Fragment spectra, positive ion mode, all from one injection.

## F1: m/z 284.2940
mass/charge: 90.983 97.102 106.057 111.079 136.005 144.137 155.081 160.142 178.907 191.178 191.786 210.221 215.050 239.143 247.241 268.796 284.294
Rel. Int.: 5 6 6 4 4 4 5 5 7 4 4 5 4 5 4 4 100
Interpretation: Ion formula probably C18H38NO+. It comes off at 8.8 min.

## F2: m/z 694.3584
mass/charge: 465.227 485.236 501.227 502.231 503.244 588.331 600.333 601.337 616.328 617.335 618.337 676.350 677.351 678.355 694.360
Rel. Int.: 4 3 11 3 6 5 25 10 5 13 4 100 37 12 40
assignment: - - - - - - - - [C38H42N5O3+ (loss of C2H6O3)] - - [C40H46N5O5+ (loss of H2O)] - - [C40H48N5O6+ precursor]
Interpretation: Ion C40H48N5O6+, likely [M+H]+ of C40H47N5O6; structure open. Class: Tetrapyrroles and derivatives. Confidence 0.83. It comes off at 9.0 min.

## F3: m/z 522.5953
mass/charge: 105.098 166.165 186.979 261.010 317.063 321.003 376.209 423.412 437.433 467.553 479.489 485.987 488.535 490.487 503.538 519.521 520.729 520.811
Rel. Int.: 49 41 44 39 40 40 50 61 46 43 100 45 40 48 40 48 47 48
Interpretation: Ion formula probably C36H76N+. This scan alone may not settle the call. It comes off at 9.3 min.

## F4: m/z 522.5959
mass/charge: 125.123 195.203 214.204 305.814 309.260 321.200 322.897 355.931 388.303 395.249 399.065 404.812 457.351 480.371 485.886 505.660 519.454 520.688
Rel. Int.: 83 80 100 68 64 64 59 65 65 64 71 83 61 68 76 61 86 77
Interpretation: Ion formula probably C36H76N+. This scan alone may not settle the call. It comes off at 9.3 min.

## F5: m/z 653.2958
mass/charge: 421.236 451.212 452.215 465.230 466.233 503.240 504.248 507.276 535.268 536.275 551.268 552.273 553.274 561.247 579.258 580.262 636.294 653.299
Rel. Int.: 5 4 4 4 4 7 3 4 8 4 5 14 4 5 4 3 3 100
assignment: - - [C25H30N3O5+] - - - - - - - [C33H35N4O4+] - - [C34H33N4O4+ (loss of C3H8O3)] [C34H35N4O5+ (loss of C3H6O2)] - - [C37H41N4O7+ precursor]
Interpretation: Ion C37H41N4O7+, likely [M+H]+ of C37H40N4O7; structure open. Class: Tetrapyrroles and derivatives. Confidence 0.81. It comes off at 9.5 min.

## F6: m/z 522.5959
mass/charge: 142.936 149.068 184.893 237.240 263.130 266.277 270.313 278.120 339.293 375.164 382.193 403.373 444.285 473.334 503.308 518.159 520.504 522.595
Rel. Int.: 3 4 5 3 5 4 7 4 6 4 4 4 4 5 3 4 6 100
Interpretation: Ion formula probably C36H76N+. It comes off at 9.5 min.

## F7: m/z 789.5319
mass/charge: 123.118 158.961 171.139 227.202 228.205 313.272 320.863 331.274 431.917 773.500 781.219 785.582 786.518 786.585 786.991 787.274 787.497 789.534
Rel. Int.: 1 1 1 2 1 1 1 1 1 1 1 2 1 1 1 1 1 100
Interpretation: Ion formula C40H78NaO13+; adduct and structure open. Another ion of the same compound would help confirm this. It comes off at 9.5 min.

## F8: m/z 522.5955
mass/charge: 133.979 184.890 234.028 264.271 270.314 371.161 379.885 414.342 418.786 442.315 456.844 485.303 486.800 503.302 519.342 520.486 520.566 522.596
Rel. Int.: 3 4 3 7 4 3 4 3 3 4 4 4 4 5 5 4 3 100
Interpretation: Ion formula probably C36H76N+. This scan alone may not settle the call. It comes off at 9.5 min.

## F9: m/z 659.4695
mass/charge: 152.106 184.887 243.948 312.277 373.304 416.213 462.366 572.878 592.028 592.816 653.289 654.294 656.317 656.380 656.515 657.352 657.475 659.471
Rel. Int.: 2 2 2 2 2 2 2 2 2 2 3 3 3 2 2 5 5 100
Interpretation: Ion formula C34H68NaO10+; adduct and structure open. Another ion of the same compound would help confirm this. It comes off at 9.5 min.

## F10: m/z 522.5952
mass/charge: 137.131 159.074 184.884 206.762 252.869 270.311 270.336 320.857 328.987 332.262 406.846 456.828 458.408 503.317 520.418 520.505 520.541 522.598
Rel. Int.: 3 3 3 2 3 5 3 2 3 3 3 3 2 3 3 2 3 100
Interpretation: Ion formula probably C36H76N+. This scan alone may not settle the call. It comes off at 9.8 min.

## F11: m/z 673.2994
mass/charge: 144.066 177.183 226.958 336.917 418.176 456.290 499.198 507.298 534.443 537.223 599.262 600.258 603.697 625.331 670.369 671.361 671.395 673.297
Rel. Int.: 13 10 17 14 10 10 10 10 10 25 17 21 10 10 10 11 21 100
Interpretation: Ion formula probably C38H42N4NaO6+. This scan alone may not settle the call. It comes off at 9.9 min.

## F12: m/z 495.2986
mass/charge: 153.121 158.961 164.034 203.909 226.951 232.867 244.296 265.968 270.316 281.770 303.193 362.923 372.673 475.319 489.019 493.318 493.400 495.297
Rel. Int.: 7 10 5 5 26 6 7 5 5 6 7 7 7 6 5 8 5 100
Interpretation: Ion formula probably C29H45NaO3P+. Another ion of the same compound would help confirm this. It comes off at 10.0 min.

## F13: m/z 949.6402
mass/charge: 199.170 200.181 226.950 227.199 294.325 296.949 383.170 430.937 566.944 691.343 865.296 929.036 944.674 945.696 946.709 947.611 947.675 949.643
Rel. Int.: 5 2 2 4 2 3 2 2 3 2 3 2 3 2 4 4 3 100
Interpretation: Ion formula probably C48H94NaO16+. Another ion of the same compound would help confirm this. It comes off at 10.1 min.

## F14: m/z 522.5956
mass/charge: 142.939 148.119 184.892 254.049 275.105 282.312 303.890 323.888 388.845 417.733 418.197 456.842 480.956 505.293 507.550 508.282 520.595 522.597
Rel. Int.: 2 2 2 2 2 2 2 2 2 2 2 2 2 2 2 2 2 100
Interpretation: Ion formula probably C36H76N+. This scan alone may not settle the call. It comes off at 10.3 min.

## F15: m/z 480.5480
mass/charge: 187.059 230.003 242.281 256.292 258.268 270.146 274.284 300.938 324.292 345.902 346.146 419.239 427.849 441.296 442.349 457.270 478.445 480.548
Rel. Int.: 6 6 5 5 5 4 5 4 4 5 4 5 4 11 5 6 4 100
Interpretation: Ion formula probably C33H70N+. This scan alone may not settle the call. It comes off at 10.4 min.

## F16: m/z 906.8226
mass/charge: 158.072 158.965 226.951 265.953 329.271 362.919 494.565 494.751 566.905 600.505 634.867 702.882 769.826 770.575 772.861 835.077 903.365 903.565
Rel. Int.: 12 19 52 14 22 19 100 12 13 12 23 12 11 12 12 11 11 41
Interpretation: Likely salt cluster ion: C13H13O26Na14+. This scan alone may not settle the call. Confidence 0.83. It comes off at 10.6 min.

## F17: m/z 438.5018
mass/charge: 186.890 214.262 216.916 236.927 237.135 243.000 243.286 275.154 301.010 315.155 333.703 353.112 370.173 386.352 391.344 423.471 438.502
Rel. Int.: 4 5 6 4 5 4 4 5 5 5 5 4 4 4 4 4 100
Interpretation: Ion formula probably C30H64N+. This scan alone may not settle the call. It comes off at 10.7 min.

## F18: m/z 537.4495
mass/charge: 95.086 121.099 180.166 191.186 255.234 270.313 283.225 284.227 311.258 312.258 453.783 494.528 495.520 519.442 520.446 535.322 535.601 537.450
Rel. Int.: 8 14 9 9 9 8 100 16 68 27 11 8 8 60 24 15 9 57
assignment: [C7H11+] - - - [C16H31O2+] - [C17H31O3+] - [C19H35O3+] - - - - [C33H59O4+ (loss of H2O)] - - - [C33H61O5+ precursor]
Interpretation: Ion formula probably C33H61O5+. Confidence 0.84. It comes off at 10.8 min.

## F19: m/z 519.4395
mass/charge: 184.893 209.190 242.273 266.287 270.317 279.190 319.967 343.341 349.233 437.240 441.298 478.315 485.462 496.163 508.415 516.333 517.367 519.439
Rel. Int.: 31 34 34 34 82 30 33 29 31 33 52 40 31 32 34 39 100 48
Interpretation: Ion formula probably C33H59O4+. Another ion of the same compound would help confirm this. Some main peaks are unassigned, so the spectrum may be mixed. It comes off at 10.8 min.

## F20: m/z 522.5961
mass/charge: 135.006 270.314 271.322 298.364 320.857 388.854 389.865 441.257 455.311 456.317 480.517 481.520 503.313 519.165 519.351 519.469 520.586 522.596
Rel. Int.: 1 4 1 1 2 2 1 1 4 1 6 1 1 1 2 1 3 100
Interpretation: Ion formula probably C36H76N+. It comes off at 10.9 min.

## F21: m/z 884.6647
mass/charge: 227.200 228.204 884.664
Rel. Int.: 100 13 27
assignment: [C14H27O2+] - [C46H94NO14+ precursor]
Interpretation: [M+NH4]+ of C46H90O14; probably CCCCCCCCCCCC(=O)OCCOCCOCCOCCOCCOCCOCCOCCOCCOCCOCCOC(=O)CCCCCCCCCCC or a near isomer. Class: Glycerolipids. Confidence 0.78. It comes off at 11.0 min.
Chance of each structure for C46H90O14 [M+NH4]+: CCCCCCCCCCCC(=O)OCCOCCOCCOCCOCCOCCOCCOCCOCCOCCOCCOC(=O)CCCCCCCCCCC, p=0.78; not listed, p=0.22

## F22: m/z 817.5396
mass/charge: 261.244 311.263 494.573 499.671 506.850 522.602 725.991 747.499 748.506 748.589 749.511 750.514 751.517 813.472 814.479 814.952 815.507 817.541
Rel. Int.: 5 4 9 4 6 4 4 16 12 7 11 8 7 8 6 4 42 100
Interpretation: Ion formula probably C42H82KO12+. Another ion of the same compound would help confirm this. It comes off at 11.1 min.

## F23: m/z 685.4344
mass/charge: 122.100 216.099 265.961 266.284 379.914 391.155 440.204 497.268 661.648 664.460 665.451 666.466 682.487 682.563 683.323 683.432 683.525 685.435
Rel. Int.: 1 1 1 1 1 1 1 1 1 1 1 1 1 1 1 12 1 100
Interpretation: Ion formula C42H63NaO4P+; adduct and structure open. Another ion of the same compound would help confirm this. It comes off at 11.6 min.

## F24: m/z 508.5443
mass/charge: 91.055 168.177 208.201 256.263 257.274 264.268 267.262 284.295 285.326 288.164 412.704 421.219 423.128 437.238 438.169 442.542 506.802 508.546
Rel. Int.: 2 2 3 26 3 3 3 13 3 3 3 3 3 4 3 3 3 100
assignment: - - - [C16H34NO+] - [C18H34N+] - [C18H38NO+] - - - - - - - - - [C34H70NO+ precursor]
Interpretation: Ion formula probably C34H70NO+. Confidence 0.58. It comes off at 11.8 min.
Chance of each structure for C34H69NO [M+H]+: N-octadecylhexadecanamide, CCCCCCCCCCCCCCCCCCNC(=O)CCCCCCCCCCCCCCC, p=0.29; N-hexadecyloctadecanamide, CCCCCCCCCCCCCCCCCC(=O)NCCCCCCCCCCCCCCCC, p=0.08; not listed, p=0.63

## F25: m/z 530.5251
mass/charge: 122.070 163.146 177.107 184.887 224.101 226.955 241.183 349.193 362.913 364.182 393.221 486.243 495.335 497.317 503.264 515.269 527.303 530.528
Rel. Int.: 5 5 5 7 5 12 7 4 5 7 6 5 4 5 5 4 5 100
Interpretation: Ion formula probably C34H69NNaO+. Another ion of the same compound would help confirm this. It comes off at 11.8 min.

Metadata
Species: Cyanobacteria
Acquired on: maXis
Preparation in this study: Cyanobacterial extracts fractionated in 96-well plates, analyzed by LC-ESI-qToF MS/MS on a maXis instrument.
Method: LC-ESI-qToF MS/MS, maXis
Title: Cyanobacteria
